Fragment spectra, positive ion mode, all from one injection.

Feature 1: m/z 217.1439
97.1018(47%) C7H13+
105.0727(6%)
107.0861(46%) C8H11+
111.0860(9%)
115.1118(4%) C7H15O+
117.0684(9%) C9H9+
125.0637(4%)
125.0974(100%) C8H13O+ loss of C3H8O3
126.1022(11%)
135.0825(22%)
136.0839(4%)
157.1249(4%)
174.0505(4%)
Call: Best ion formula, uncertain: C11H21O4+. Estimated probability 0.68. tR 5.0 min.

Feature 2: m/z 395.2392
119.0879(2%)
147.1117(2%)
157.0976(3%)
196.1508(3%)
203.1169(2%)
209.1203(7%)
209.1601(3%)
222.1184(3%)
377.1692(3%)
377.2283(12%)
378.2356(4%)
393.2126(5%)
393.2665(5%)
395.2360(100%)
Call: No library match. Formula: undetermined. Neutral losses: H2O to 377.2283. Low-mass fragments fit 147.1117 C6H15N2O2+. tR 4.9 min.

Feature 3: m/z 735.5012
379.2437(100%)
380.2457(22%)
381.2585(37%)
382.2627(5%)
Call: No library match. Ranked ion formulas (unconfirmed): C42H71O10+ 0.22. tR 6.0 min.

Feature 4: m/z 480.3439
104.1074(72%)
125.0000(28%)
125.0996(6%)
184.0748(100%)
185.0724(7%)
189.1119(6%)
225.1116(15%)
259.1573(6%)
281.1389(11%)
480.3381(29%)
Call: Ion formula C24H51NO6P+; adduct and structure open. tR 5.8 min.

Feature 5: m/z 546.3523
104.1080(30%) C5H14NO+
146.9829(28%)
341.3018(24%) C21H41O3+
342.3087(6%)
487.2788(100%) C23H45NaO7P+ loss of C3H9N
488.2813(32%)
489.2815(6%)
546.3453(9%)
Call: Tentatively the lipid LPC 18:0 (C26H54NO7P, [M+Na]+). Estimated probability 0.54. tR 6.4 min.

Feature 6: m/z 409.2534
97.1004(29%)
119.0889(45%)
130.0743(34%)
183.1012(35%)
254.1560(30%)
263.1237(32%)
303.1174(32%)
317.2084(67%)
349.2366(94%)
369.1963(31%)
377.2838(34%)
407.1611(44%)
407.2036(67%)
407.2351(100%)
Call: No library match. Formula: undetermined. Low-mass fragments fit 97.1004 C7H13+. tR 5.1 min.

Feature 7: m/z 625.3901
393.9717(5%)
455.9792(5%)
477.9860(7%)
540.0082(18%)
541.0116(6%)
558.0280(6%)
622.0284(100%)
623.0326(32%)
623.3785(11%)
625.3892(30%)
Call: Best ion formula, uncertain: C30H59NO10P+. The selected precursor is its M+1 isotope peak. tR 6.2 min.

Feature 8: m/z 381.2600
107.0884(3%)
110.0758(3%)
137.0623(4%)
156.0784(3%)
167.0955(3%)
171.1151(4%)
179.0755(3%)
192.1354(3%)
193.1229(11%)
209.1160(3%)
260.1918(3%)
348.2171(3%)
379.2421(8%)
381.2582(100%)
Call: Ion formula C20H38NaO5+; adduct and structure open. This ion alone may not settle the call. tR 5.6 min.

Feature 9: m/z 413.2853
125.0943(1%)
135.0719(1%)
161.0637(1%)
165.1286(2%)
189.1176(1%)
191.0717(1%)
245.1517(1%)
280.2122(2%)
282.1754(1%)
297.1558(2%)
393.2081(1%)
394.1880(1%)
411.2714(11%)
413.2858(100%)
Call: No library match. Formula: undetermined. Low-mass fragments fit 165.1286 C11H17O+. tR 5.3 min.

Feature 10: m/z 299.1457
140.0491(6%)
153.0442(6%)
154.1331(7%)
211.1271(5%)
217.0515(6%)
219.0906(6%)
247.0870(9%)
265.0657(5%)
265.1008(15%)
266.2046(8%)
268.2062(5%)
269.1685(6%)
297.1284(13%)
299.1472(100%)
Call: Ion formula C13H24NaO6+; adduct and structure open. This ion alone may not settle the call. tR 4.0 min.

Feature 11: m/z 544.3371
104.1064(24%) C5H14NO+
105.1113(4%)
146.9820(23%) C2H5NaO4P+
184.0730(7%)
339.2889(23%)
340.2925(6%)
441.2312(5%)
485.2612(100%) C23H43NaO7P+ loss of C3H9N
486.2577(24%) C22H42NNaO7P+ loss of C4H10
487.2665(6%)
541.3247(8%)
544.3393(10%) precursor
Call: Ion C26H52NNaO7P+, likely [M+Na]+ of C26H52NO7P; structure open. Likely class: Glycerophospholipids. Estimated probability 0.91. tR 6.0 min.

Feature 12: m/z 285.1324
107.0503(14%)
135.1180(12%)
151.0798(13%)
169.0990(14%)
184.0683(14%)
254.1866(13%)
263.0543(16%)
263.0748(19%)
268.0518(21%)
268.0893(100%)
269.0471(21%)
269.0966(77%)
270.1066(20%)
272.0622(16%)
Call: Best ion formula, uncertain: C14H21O6+. This ion alone may not settle the call. tR 3.7 min.

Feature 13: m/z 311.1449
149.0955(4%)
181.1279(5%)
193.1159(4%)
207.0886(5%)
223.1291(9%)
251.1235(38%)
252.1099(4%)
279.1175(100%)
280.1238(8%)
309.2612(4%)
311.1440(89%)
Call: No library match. Formula: undetermined. Neutral losses: CH4O to 279.1175, C2H4O2 to 251.1235. tR 4.3 min.

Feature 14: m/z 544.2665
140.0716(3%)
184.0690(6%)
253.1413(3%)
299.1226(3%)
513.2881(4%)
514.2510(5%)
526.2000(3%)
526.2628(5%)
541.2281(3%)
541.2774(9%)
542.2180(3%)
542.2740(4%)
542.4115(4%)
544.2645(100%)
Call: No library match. Formula: undetermined. Low-mass fragments fit 140.0716 C7H10NO2+. tR 4.8 min.

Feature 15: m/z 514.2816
126.0226(21%) C2H8NO3S+
199.1497(19%)
208.0669(16%)
209.1338(16%)
227.1415(47%) C16H19O+
235.1501(15%) C15H23S+
253.1597(20%)
315.1797(36%) C16H27O6+
317.2279(31%)
335.2376(100%)
336.2399(21%)
353.2486(37%)
460.2555(38%)
478.2632(24%) C26H40NO5S+ loss of 2 H2O
Call: Ion formula C26H44NO7S+; adduct and structure open. This scan alone may not settle the call. Estimated probability 0.98. tR 4.0 min.
Ranked candidates for C26H43NO7S [M+H]+: CC(CCC(=O)NCCS(=O)(=O)O)C1CCC2C3C(=CC(O)C12C)C1(C)CCC(O)CC1CC3O (24%) | CC(CCC(=O)NCCS(=O)(=O)O)C1CCC23C4C(CC(O)C12C)C1(C)CCC(O)CC1CC43O (5%) | other (71%)

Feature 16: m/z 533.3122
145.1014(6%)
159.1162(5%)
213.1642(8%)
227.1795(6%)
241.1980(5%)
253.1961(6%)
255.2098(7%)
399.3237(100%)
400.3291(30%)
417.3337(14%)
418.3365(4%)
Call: Ion formula C27H49O8S+; adduct and structure open. Much of the strong signal is not assigned to this ion. tR 4.8 min.

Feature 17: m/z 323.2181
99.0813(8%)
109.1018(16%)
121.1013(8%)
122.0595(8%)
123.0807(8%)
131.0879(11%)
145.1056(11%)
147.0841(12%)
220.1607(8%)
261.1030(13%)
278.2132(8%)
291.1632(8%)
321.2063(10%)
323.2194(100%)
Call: Best ion formula, uncertain: C19H31O4+. This scan alone may not settle the call. tR 5.7 min.

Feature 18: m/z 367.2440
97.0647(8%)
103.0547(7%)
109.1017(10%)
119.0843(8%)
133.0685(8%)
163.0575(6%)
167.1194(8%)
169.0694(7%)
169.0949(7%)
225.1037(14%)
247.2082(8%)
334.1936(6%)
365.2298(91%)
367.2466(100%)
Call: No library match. Formula: undetermined. Low-mass fragments fit 109.1017 C8H13+, 103.0547 C8H7+. tR 5.7 min.

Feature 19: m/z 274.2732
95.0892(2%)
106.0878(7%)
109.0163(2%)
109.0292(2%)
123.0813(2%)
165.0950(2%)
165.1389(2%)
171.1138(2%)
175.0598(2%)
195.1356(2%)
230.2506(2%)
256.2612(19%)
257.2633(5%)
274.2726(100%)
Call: Best ion formula, uncertain: C16H36NO2+. tR 4.7 min.

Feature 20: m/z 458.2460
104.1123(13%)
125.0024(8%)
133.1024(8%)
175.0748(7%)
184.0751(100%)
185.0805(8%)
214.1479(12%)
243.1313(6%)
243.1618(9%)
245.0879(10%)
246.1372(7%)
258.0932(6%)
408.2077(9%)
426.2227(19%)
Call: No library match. Ranked ion formulas (unconfirmed): C25H36N3O3S+ 0.08. Neutral losses: CH4O to 426.2227. tR 3.5 min.

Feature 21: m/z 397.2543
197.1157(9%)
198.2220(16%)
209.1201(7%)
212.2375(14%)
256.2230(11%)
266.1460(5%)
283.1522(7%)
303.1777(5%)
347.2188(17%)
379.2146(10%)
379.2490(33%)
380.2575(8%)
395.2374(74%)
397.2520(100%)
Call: Best ion formula, uncertain: C20H38NaO6+. This scan alone may not settle the call. tR 5.6 min.

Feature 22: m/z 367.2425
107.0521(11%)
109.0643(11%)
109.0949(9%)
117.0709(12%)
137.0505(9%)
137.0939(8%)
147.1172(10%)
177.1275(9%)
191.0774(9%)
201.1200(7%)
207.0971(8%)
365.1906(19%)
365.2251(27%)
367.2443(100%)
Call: Best ion formula, uncertain: C19H36NaO5+. This ion alone may not settle the call. tR 4.9 min.

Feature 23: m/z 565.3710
209.0785(6%)
211.0937(12%) C9H16NaO4+
245.1406(6%)
267.1213(9%)
321.2386(5%) C18H34NaO3+
337.2402(5%)
351.2434(5%)
377.2621(12%) C21H38NaO4+
379.2466(6%)
407.2742(5%) C22H40NaO5+
547.3610(23%) C30H52NaO7+ loss of H2O
548.3576(8%)
563.3508(24%)
565.3691(100%) precursor
Call: Ion C30H54NaO8+, likely [M+Na]+ of C30H54O8; structure open. This ion alone may not settle the call. Estimated probability 0.85. tR 6.6 min.

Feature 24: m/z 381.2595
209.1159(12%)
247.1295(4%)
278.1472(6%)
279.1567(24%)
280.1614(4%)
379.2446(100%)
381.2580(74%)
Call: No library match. Formula: undetermined. tR 5.9 min.

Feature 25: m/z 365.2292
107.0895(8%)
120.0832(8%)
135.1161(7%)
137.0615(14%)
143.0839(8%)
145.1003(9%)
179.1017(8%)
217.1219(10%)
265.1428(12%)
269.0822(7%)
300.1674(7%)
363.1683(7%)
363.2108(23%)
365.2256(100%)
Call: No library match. Formula: undetermined. tR 5.2 min.

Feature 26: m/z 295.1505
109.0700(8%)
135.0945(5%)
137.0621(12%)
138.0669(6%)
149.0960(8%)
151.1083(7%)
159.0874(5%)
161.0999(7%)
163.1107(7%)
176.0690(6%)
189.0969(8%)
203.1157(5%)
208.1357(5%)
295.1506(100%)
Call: Best ion formula, uncertain: C16H23O5+. This ion alone may not settle the call. tR 5.0 min.

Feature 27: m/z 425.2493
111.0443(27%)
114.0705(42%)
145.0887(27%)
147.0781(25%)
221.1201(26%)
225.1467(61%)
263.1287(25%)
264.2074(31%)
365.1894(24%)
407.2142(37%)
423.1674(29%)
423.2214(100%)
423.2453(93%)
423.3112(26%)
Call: Best ion formula, uncertain: C19H39NO7P+. The selected precursor is its M+1 isotope peak. tR 5.1 min.

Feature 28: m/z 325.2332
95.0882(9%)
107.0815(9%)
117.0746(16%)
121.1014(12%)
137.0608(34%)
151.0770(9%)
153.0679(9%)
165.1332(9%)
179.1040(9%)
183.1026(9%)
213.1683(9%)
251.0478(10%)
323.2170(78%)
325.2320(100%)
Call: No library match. Formula: undetermined. Low-mass fragments fit 121.1014 C9H13+. tR 5.7 min.

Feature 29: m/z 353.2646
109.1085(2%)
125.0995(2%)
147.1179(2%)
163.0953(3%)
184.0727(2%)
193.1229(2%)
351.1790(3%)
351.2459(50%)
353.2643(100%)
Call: Best ion formula, uncertain: C21H37O4+. This scan alone may not settle the call. tR 6.3 min.

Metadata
Source given for the study: animalia
Mass spectrometer: maXis
Preparation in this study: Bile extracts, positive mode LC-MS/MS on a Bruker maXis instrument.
Material: bile
Method: positive mode LC-MS/MS, maXis
Title: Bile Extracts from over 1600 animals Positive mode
